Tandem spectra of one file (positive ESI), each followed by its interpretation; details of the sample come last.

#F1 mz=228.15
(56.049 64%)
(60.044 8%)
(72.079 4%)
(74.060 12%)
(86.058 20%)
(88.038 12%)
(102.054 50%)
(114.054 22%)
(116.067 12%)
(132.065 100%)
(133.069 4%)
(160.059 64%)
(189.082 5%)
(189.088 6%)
No annotation. RT = 188 s

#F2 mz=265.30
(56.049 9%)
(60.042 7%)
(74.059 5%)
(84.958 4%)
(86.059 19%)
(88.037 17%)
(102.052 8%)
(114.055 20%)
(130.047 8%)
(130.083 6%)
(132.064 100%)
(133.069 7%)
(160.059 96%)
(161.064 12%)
Unknown. RT = 188 s

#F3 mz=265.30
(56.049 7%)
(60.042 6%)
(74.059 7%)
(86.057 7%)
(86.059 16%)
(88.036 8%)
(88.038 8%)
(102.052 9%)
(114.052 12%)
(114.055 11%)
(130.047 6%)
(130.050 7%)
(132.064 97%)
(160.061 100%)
No confident match or formula. RT = 189 s

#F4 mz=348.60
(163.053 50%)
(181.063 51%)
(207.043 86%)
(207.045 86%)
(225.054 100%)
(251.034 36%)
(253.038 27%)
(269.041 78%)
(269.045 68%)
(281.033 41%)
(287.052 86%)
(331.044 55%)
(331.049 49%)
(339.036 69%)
No annotation. RT = 187 s

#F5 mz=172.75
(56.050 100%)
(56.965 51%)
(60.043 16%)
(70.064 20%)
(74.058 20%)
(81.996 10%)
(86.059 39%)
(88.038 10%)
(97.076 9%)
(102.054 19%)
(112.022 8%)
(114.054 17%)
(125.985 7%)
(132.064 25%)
Not annotated. RT = 186 s

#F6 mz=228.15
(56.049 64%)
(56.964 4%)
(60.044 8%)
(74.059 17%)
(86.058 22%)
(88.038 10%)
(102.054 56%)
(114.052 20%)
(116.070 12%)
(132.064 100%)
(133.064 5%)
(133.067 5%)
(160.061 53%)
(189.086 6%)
Unassigned. RT = 187 s

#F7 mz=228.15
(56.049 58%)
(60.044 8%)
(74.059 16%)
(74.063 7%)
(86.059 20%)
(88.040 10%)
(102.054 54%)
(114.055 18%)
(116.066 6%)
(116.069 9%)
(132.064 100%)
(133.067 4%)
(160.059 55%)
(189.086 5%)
Unassigned. RT = 189 s

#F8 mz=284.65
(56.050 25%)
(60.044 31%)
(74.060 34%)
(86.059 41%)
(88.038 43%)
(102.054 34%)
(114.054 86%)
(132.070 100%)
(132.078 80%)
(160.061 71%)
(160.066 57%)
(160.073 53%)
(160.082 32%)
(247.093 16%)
Fragments with one fitting formula: 74.060 C3H8NO+, 60.044 C2H6NO+, 56.050 C3H6N+. RT = 188 s

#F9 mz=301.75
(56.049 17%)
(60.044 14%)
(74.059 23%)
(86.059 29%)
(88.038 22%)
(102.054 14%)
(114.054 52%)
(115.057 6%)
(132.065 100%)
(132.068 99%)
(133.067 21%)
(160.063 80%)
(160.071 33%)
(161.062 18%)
Fragments with one fitting formula: 60.044 C2H6NO+. RT = 187 s

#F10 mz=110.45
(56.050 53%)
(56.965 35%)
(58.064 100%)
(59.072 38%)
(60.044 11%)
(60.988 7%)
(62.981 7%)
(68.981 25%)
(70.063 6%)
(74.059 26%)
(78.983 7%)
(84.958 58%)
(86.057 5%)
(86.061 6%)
No confident match or formula. RT = 188 s

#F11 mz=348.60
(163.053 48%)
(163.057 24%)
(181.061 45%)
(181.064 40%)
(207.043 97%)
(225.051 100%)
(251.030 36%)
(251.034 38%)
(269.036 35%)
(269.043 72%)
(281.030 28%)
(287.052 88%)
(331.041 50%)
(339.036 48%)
Unknown. RT = 189 s

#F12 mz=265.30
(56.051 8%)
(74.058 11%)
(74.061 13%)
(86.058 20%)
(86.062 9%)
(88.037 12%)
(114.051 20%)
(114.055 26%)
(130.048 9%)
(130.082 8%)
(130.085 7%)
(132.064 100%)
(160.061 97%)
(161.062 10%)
No confident match or formula. RT = 189 s

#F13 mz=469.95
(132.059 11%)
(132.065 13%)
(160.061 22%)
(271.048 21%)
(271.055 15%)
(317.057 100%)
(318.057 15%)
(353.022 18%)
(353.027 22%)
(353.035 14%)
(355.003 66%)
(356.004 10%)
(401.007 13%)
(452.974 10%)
Fragments with one fitting formula: 160.061 C6H10NO4+, 132.065 C5H10NO3+. RT = 186 s

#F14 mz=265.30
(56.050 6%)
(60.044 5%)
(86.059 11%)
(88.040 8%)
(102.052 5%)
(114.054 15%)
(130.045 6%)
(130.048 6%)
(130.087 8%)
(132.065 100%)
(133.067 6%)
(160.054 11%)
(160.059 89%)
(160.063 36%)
Fragments with one fitting formula: 60.044 C2H6NO+, 56.050 C3H6N+. RT = 187 s

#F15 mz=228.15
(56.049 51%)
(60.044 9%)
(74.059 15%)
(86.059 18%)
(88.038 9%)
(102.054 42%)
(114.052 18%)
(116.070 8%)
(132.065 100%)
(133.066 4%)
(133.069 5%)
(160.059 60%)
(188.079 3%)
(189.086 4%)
No confident match or formula. RT = 187 s

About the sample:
Source given for the study: Water
Run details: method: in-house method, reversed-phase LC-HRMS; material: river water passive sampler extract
